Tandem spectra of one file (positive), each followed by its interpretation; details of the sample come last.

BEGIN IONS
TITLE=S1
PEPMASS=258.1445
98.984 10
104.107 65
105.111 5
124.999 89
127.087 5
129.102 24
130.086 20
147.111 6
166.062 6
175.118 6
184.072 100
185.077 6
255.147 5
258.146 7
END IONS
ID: Neutral losses: C5H7NO3 to 129.102. By mass alone: 130.086 C6H12NO2+, 129.102 C6H13N2O+, 104.107 C5H14NO+. It comes off at 1.1 min.

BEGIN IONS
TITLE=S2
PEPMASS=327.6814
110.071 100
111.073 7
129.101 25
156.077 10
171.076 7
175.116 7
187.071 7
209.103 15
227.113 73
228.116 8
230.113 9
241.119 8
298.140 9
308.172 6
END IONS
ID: By mass alone: 110.071 C5H8N3+. It comes off at 1.6 min.

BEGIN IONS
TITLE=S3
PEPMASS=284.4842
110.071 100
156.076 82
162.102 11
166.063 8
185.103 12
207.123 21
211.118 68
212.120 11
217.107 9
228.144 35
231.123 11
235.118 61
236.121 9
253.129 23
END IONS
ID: Unknown. It comes off at 0.9 min.

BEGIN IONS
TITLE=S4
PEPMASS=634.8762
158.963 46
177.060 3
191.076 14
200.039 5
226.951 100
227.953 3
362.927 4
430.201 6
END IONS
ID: Reads as inorganic or metal-containing ion. It comes off at 1.0 min.

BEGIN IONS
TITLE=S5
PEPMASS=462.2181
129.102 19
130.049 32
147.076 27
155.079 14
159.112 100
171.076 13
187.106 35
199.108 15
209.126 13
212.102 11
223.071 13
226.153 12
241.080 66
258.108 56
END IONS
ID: Fragments: 258.108 C10H16N3O5+, 187.106 C8H15N2O3+, 159.112 C7H15N2O2+, 147.076 C5H11N2O3+, 130.049 C5H8NO3+, 129.102 C6H13N2O+. Likely formula C18H31N5O9 ([M+H]+, ion C18H32N5O9+). It comes off at 1.3 min.

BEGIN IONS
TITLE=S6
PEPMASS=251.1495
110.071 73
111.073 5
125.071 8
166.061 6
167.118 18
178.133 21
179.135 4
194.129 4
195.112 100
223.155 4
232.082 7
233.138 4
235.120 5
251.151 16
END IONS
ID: Assigned ions: 195.112 C10H15N2O2+, 178.133 C10H16N3+, 167.118 C9H15N2O+, 166.061 C7H8N3O2+, 125.071 C6H9N2O+, 110.071 C5H8N3+. Likely formula C12H18N4O2 ([M+H]+, ion C12H19N4O2+). Class: Carboxylic acids and derivatives. It comes off at 1.7 min.
Possible structures for C12H18N4O2 [M+H]+ (probability): Cyclo(histidyl-leucyl), CC(C)CC1NC(=O)C(Cc2cnc[nH]2)NC1=O, p=0.37 | other, p=0.63

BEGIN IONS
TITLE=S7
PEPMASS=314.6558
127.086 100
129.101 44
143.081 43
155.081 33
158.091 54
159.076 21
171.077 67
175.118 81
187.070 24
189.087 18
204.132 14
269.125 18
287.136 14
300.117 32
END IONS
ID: Unassigned. It comes off at 1.1 min.

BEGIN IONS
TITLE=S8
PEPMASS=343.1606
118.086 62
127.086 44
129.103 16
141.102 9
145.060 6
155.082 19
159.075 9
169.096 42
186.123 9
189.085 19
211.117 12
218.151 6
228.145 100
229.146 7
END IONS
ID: By mass alone: 141.102 C7H13N2O+, 127.086 C6H11N2O+, 118.086 C5H12NO2+. It comes off at 1.1 min.

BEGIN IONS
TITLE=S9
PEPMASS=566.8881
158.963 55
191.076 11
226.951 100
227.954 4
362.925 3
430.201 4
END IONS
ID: Reads as inorganic or metal-containing ion. A better scan would help confirm this. It comes off at 1.0 min.

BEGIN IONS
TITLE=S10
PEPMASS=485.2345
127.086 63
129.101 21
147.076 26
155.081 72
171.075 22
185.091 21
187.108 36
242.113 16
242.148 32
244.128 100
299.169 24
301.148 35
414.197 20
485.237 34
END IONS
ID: By mass alone: 155.081 C7H11N2O2+, 147.076 C5H11N2O3+, 127.086 C6H11N2O+. It comes off at 1.3 min.

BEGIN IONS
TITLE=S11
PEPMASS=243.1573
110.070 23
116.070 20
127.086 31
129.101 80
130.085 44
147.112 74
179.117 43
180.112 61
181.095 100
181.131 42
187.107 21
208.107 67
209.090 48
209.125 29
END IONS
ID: No confident match or formula. It comes off at 1.2 min.

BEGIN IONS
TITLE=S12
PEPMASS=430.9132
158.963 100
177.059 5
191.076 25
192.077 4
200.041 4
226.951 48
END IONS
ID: Reads as salt cluster ion (C6O6F9Na4+). It comes off at 0.9 min.

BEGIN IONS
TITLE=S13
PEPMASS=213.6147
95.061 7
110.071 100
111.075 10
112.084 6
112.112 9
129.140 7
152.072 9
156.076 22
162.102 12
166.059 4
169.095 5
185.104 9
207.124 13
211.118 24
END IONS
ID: Unassigned. It comes off at 0.9 min.

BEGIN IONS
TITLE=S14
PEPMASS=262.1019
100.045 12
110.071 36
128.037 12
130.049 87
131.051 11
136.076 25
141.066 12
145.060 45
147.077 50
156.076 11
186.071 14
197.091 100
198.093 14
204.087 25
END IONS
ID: Likely formula C9H15N3O6 ([M+H]+, ion C9H16N3O6+). It comes off at 1.5 min.
Possible structures for C9H15N3O6 [M+H]+ (probability): aspartylglutamine, NC(=O)CCC(NC(=O)C(N)CC(=O)O)C(=O)O, p=0.07 | gamma-Glutamylasparagine, NC(=O)CC(NC(=O)CCC(N)C(=O)O)C(=O)O, p=0.05 | other, p=0.88

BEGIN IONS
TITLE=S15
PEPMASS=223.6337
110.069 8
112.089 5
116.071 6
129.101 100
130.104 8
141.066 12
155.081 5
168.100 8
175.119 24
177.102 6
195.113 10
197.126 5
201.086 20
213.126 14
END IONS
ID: No confident match or formula. It comes off at 1.0 min.

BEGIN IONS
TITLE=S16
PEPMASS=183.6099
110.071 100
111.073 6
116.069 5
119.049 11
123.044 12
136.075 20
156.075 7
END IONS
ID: No confident match or formula. It comes off at 1.7 min.

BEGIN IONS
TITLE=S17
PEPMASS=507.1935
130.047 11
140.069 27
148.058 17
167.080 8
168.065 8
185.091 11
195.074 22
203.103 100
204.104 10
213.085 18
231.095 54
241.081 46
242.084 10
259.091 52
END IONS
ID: Likely formula C19H30N4O12 ([M+H]+, ion C19H31N4O12+). It comes off at 1.4 min.
Possible structures for C19H30N4O12 [M+H]+ (probability): CC(O)C(N)C(=O)NC(CCC(=O)O)C(=O)NC(CCC(=O)O)C(=O)NC(CCC(=O)O)C(=O)O (in silico), p=0.13 | other, p=0.87

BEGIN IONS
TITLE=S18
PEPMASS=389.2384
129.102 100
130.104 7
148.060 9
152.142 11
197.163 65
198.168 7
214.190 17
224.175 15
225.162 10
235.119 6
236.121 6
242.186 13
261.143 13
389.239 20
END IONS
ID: Main product ions: 214.190 C11H24N3O+, 197.163 C11H21N2O+, 129.102 C6H13N2O+. [M+H]+ of C17H32N4O6; a weak lead is Lys-Ile-Glu, CCC(C)C(NC(=O)C(N)CCCCN)C(=O)NC(CCC(=O)O)C(=O)O or something close to it. Class: Polypeptides. It comes off at 1.2 min.
Possible structures for C17H32N4O6 [M+H]+ (probability): Lys-Leu-Glu, CC(C)CC(NC(=O)C(N)CCCCN)C(=O)NC(CCC(=O)O)C(=O)O, p=0.08 | Lys-Ile-Glu, CCC(C)C(NC(=O)C(N)CCCCN)C(=O)NC(CCC(=O)O)C(=O)O, p=0.06 | other, p=0.86

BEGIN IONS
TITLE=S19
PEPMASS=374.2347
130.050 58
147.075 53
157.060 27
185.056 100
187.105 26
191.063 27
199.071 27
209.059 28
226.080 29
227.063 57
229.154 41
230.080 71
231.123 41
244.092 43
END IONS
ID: By mass alone: 157.060 C6H9N2O3+, 130.050 C5H8NO3+. It comes off at 1.5 min.

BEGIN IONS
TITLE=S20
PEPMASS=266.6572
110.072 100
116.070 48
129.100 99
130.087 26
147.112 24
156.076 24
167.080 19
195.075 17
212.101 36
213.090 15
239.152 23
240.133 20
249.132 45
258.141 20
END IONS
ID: Unknown. It comes off at 0.8 min.

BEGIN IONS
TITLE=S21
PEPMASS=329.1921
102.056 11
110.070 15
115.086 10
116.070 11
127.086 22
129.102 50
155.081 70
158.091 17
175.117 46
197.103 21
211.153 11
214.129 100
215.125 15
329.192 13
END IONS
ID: Main product ions: 214.129 C8H16N5O2+, 155.081 C7H11N2O2+, 129.102 C6H13N2O+. Likely formula C13H24N6O4 ([M+H]+, ion C13H25N6O4+). It comes off at 1.0 min.
Possible structures for C13H24N6O4 [M+H]+ (probability): H-Gly-Pro-Arg-OH, NCC(=O)N1CCCC1C(=O)NC(CCCN=C(N)N)C(=O)O, p=0.20 | prolylglycylarginine, NC(N)=NCCCC(NC(=O)CNC(=O)C1CCCN1)C(=O)O, p=0.19 | Gly-Arg-Pro, N=C(N)NCCCC(NC(=O)CN)C(=O)N1CCCC1C(=O)O, p=0.06 | other, p=0.55

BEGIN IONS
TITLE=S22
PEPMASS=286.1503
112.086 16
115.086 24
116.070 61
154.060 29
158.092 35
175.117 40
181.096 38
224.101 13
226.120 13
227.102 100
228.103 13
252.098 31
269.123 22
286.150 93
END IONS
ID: Neutral losses: NH3 to 269.123. Likely formula C11H19N5O4 ([M+H]+, ion C11H20N5O4+). It comes off at 1.1 min.
Possible structures for C11H19N5O4 [M+H]+ (probability): NC(N)=NCCCC(NC(=O)C1CCC(=O)N1)C(=O)O, p=0.20 | other, p=0.80

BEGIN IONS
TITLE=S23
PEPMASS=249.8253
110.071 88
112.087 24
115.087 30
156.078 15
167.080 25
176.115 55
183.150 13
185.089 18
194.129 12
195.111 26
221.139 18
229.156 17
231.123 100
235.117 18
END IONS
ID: No confident match or formula. It comes off at 1.3 min.

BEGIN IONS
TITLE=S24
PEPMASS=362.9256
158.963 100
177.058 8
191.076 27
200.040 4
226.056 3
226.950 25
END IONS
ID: Reads as salt cluster ion (C5HO6F6Na4+). It comes off at 0.9 min.

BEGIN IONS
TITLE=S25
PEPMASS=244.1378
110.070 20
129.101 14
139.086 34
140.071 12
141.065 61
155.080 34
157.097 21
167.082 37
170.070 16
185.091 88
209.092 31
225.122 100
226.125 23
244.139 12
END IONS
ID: Unassigned. It comes off at 1.0 min.

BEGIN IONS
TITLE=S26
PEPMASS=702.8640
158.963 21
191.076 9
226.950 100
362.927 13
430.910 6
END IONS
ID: Candidate ion formulas, none certain: C14H15BrCl2N2NaO20+ (76% of fragment height). If right, neutral C14H15BrCl2N2O20, [M+Na]+. It comes off at 1.0 min.

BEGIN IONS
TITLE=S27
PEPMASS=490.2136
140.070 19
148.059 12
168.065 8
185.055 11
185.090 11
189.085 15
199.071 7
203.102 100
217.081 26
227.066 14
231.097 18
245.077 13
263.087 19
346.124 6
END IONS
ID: By mass alone: 168.065 C8H10NO3+. It comes off at 1.4 min.

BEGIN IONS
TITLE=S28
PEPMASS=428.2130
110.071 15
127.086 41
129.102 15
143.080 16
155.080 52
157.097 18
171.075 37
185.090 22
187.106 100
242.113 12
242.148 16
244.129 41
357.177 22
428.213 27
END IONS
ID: By mass alone: 171.075 C7H11N2O3+, 157.097 C7H13N2O2+, 127.086 C6H11N2O+. Candidate ion formulas, none certain: C18H30N5O7+ (92% of fragment height). It comes off at 1.6 min.

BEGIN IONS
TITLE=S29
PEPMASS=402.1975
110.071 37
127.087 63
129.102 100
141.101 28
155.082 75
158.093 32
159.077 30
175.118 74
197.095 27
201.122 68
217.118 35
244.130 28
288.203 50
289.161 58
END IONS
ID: By mass alone: 141.101 C7H13N2O+, 129.102 C6H13N2O+. It comes off at 1.6 min.

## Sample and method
Organism or sample type: Cutibacterium acnes
Mass spectrometer: maXis
This injection: treatment: monoculture; method: C18 reversed phase, ESI positive, maXis Q-TOF; setting: anaerobic culture; strain: KPA171202; material: culture supernatant XAD16 extract; medium: BHI liquid medium
Study: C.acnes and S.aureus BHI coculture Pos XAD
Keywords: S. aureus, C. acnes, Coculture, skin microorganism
